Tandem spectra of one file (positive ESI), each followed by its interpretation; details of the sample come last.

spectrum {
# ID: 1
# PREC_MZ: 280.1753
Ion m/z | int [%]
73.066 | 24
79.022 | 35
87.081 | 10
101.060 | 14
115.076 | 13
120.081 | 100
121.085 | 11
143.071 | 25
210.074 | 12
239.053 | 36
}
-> Tentative composition C12H26NO6+. Confidence 0.89. Eluted at 188 s.

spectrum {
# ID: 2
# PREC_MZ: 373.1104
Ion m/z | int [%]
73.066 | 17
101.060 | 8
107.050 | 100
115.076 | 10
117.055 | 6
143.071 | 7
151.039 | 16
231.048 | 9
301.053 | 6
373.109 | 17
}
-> By mass alone: 117.055 C5H9O3+, 115.076 C6H11O2+, 107.050 C7H7O+, 101.060 C5H9O2+. Formula: undetermined. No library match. Eluted at 189 s.

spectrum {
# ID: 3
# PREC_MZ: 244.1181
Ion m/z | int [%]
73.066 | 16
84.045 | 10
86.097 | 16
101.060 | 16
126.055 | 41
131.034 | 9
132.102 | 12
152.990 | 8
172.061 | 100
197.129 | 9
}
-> Tentative composition C11H18NO5+. This ion alone may not settle the call. Confidence 0.72. Eluted at 189 s.

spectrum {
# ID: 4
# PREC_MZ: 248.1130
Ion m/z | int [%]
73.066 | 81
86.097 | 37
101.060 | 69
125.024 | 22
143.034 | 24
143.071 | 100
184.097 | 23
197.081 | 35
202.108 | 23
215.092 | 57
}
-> Mass differences fit CH2O2 to 202.108, CH2O2 + H2O to 184.097. Tentative composition C10H18NO6+. Confidence 0.72. Eluted at 189 s.

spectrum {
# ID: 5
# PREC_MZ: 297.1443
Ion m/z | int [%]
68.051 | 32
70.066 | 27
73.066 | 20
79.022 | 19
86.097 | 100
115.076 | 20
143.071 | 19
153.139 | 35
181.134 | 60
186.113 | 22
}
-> By mass alone: 153.139 C9H17N2+, 115.076 C6H11O2+, 86.097 C5H12N+. Often a marker: 86.097 (leucine or isoleucine immonium); isomers are possible. Tentative formulas, best first: C14H21N2O5+, score 0.18. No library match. Eluted at 189 s.

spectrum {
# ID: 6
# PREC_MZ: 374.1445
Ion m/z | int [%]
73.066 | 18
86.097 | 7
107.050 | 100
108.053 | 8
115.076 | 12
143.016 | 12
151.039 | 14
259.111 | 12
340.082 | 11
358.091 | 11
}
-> By mass alone: 115.076 C6H11O2+, 107.050 C7H7O+, 86.097 C5H12N+. Formula: undetermined. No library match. Eluted at 190 s.

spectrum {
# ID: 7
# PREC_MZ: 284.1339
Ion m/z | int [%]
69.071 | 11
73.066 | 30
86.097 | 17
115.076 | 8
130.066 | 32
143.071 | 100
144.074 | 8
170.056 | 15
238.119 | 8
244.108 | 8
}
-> By mass alone: 170.056 C6H8N3O3+, 115.076 C6H11O2+, 86.097 C5H12N+. Often a marker: 86.097 (leucine or isoleucine immonium); isomers are possible. Formula: undetermined. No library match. Eluted at 190 s.

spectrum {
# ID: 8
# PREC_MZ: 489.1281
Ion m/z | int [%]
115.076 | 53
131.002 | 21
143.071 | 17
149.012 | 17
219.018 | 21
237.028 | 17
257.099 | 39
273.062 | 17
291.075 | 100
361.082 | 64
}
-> By mass alone: 115.076 C6H11O2+. Formula: undetermined. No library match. Eluted at 190 s.

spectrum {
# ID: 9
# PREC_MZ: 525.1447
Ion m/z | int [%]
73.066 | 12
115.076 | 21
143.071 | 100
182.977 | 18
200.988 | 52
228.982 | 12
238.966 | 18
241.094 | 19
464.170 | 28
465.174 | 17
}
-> By mass alone: 115.076 C6H11O2+. Formula: undetermined. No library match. Eluted at 190 s.

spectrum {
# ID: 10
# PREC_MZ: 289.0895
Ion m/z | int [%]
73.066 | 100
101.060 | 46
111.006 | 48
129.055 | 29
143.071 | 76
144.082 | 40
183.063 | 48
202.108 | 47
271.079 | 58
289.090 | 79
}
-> Mass differences fit H2O to 271.079. By mass alone: 129.055 C6H9O3+, 101.060 C5H9O2+. Formula: undetermined. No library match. Eluted at 191 s.

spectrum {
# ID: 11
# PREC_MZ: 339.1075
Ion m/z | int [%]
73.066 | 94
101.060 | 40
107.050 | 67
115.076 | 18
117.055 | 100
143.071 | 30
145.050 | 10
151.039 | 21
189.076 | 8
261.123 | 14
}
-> By mass alone: 117.055 C5H9O3+, 115.076 C6H11O2+, 107.050 C7H7O+, 101.060 C5H9O2+. Formula: undetermined. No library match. Eluted at 191 s.

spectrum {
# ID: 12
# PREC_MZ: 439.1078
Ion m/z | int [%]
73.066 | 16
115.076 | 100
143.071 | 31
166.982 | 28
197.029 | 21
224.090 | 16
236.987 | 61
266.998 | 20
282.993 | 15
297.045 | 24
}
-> By mass alone: 115.076 C6H11O2+. Formula: undetermined. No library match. Eluted at 191 s.

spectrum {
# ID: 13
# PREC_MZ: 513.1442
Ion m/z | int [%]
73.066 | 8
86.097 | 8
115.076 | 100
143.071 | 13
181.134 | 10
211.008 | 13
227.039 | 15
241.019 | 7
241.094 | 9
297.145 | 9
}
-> Tentative composition C26H27Cl2N4O3+. Confidence 0.62. Eluted at 192 s.

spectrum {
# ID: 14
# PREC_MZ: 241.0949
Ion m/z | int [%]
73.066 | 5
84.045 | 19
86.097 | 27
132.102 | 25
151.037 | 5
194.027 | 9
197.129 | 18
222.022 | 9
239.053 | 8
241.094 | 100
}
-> By mass alone: 132.102 C6H14NO2+, 86.097 C5H12N+, 84.045 C4H6NO+. Often a marker: 86.097 (leucine or isoleucine immonium), 84.045 (glutamate or glutamine fragment); isomers are possible. Formula: undetermined. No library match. Eluted at 192 s.

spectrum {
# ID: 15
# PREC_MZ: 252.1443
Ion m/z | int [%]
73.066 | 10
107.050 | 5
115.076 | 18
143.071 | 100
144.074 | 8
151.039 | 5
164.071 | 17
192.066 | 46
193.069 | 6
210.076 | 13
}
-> Fragment formulas: 164.071 C9H10NO2+, 115.076 C6H11O2+, 73.066 C4H9O+. C10H22NO6+; most likely C10H18O6 as [M+NH4]+. No structure assigned. Confidence 0.82. Eluted at 192 s.
Candidates for C10H18O6 [M+NH4]+, with the chance of each: 7-(2,3-dihydroxypropoxy)-7-oxoheptanoic acid, O=C(O)CCCCCC(=O)OCC(O)CO (in silico), p=0.13 | O=C(O)CCCCCC(=O)OC(CO)CO (in silico), p=0.04 | something else, p=0.83

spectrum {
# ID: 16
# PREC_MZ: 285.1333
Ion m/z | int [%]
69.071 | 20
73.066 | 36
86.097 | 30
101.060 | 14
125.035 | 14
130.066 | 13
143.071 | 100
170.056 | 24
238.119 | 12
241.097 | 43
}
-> Possibly a dimer of the ion at 143.071. By mass alone: 130.066 C9H8N+, 125.035 C5H5N2O2+, 101.060 C5H9O2+, 86.097 C5H12N+. Often a marker: 86.097 (leucine or isoleucine immonium); isomers are possible. Formula: undetermined. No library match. Eluted at 192 s.

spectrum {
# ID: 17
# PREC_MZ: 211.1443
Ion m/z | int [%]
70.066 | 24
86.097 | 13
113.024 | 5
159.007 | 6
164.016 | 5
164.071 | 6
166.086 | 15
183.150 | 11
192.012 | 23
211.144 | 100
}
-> Mass differences fit CO to 183.150, C2H7N to 166.086. Fragment formulas: 183.150 C10H19N2O+, 166.086 C9H12NO2+, 86.097 C5H12N+, 70.066 C4H8N+. Tentatively Cyclo(proline-leucine), CC(C)CC1NC(=O)C2CCCN2C1=O or a related isomer (C11H18N2O2, [M+H]+). Likely class: Carboxylic acids and derivatives. Confidence 0.57. Eluted at 193 s.
Candidates for C11H18N2O2 [M+H]+, with the chance of each: Cyclo(proline-leucine), CC(C)CC1NC(=O)C2CCCN2C1=O, p=0.57 | something else, p=0.43

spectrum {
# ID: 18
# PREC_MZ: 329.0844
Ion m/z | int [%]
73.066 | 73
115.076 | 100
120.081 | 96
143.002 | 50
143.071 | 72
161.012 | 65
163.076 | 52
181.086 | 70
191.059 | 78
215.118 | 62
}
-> By mass alone: 120.081 C8H10N+, 115.076 C6H11O2+. Often a marker: 120.081 (phenylalanine immonium); isomers are possible. Formula: undetermined. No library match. Eluted at 193 s.

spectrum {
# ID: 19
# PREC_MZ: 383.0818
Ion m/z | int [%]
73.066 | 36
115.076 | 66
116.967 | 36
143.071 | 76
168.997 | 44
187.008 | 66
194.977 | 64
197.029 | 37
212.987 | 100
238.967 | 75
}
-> By mass alone: 115.076 C6H11O2+. Formula: undetermined. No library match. Eluted at 193 s.

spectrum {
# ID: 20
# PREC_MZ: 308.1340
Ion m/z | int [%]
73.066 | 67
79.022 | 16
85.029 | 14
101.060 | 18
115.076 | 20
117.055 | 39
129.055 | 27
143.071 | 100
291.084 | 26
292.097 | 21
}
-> Tentative composition C12H22NO8+. This scan alone may not settle the call. Confidence 0.64. Eluted at 194 s.

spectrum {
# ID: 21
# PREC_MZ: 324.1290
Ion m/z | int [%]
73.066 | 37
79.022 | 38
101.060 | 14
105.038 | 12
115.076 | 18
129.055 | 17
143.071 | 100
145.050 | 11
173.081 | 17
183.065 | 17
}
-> C12H22NO9+; most likely C12H18O9 as [M+NH4]+. No structure assigned. Confidence 0.81. Eluted at 194 s.

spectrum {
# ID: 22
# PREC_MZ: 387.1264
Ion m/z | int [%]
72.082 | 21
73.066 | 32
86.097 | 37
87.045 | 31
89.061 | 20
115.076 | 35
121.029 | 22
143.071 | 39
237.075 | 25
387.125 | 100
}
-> By mass alone: 115.076 C6H11O2+, 89.061 C4H9O2+, 87.045 C4H7O2+, 86.097 C5H12N+. Often a marker: 89.061 (polyethylene glycol unit), 86.097 (leucine or isoleucine immonium); isomers are possible. Formula: undetermined. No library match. Eluted at 194 s.

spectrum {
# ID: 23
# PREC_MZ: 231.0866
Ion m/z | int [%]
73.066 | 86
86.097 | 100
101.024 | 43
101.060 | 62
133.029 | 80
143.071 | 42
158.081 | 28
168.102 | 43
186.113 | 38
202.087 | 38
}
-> By mass alone: 101.060 C5H9O2+, 101.024 C4H5O3+. Formula: undetermined. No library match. Eluted at 194 s.

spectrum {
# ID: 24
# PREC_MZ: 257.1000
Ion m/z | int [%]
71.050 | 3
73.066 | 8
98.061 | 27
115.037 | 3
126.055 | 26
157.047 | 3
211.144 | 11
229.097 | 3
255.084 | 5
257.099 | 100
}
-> By mass alone: 126.055 C6H8NO2+, 98.061 C5H8NO+. Formula: undetermined. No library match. Eluted at 195 s.

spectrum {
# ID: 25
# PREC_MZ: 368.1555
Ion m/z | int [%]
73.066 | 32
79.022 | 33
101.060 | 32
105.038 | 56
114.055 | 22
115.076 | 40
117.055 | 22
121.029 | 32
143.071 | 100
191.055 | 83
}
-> By mass alone: 117.055 C5H9O3+, 115.076 C6H11O2+, 114.055 C5H8NO2+, 101.060 C5H9O2+. Formula: undetermined. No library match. Eluted at 195 s.

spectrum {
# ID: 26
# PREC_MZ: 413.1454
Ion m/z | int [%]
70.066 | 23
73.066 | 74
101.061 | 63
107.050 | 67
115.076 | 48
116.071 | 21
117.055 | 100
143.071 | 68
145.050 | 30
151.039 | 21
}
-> By mass alone: 117.055 C5H9O3+, 116.071 C5H10NO2+, 115.076 C6H11O2+, 107.050 C7H7O+, 101.061 C5H9O2+. Formula: undetermined. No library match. Eluted at 195 s.

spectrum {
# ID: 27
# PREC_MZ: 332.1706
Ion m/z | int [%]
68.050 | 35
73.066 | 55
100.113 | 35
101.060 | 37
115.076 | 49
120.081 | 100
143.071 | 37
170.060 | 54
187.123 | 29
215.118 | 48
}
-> By mass alone: 120.081 C8H10N+, 115.076 C6H11O2+, 101.060 C5H9O2+, 100.113 C6H14N+. Often a marker: 120.081 (phenylalanine immonium); isomers are possible. Formula: undetermined. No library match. Eluted at 196 s.

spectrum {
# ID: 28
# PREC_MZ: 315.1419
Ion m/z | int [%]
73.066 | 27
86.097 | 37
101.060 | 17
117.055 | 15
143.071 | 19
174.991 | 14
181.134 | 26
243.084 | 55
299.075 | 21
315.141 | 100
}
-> By mass alone: 117.055 C5H9O3+, 101.060 C5H9O2+, 86.097 C5H12N+. Often a marker: 86.097 (leucine or isoleucine immonium); isomers are possible. Formula: undetermined. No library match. Eluted at 196 s.

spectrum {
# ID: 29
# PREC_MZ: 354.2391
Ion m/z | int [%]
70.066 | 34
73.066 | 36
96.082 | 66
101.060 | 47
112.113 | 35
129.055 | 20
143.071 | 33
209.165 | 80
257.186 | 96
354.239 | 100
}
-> By mass alone: 129.055 C6H9O3+, 112.113 C7H14N+, 101.060 C5H9O2+, 96.082 C6H10N+. Tentative formulas, best first: C18H32N3O4+, score 0.19. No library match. Eluted at 197 s.

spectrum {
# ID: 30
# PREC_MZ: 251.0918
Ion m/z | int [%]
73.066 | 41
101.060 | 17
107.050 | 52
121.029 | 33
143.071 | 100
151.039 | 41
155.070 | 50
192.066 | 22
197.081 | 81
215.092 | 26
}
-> Tentative formulas, best first: C13H15O5+, score 0.53. Top candidate: [M+H]+ of C13H14O5. Assuming C13H15O5+: peaks explained: 197.081 C10H13O4+, 155.070 C8H11O3+, 107.050 C7H7O+. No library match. Eluted at 198 s.

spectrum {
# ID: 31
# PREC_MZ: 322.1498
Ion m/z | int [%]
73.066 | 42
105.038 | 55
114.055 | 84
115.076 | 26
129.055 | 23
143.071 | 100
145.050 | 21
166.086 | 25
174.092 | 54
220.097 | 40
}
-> Main product ions: 220.097 C12H14NO3+, 174.092 C11H12NO+, 166.086 C9H12NO2+, 129.055 C6H9O3+, 115.076 C6H11O2+, 73.066 C4H9O+. Tentative composition C13H24NO8+. Confidence 0.67. Eluted at 198 s.

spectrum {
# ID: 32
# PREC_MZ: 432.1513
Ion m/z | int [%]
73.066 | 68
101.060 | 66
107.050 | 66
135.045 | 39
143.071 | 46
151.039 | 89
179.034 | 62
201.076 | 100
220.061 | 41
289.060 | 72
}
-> By mass alone: 107.050 C7H7O+, 101.060 C5H9O2+. Formula: undetermined. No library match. Eluted at 199 s.

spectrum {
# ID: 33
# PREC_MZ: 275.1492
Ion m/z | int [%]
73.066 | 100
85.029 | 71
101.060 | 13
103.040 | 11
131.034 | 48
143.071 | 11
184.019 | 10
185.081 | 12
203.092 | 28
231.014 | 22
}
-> Tentative composition C13H23O6+. Confidence 0.53. Eluted at 200 s.

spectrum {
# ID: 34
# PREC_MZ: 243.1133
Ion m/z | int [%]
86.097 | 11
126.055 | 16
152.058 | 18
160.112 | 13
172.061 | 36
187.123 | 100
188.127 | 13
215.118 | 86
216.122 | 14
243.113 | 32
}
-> Mass differences fit CO to 215.118. By mass alone: 160.112 C11H14N+, 86.097 C5H12N+. Formula: undetermined. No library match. Eluted at 200 s.

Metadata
Sample origin: Fusarium fujikuroi
Mass spectrometer: Q Exactive
Medium: high-nitrogen ICI medium (60 mM NH4NO3)
Material: culture extract
Treatment: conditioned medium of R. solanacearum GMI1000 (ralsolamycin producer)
Dataset: Fusarium
MassIVE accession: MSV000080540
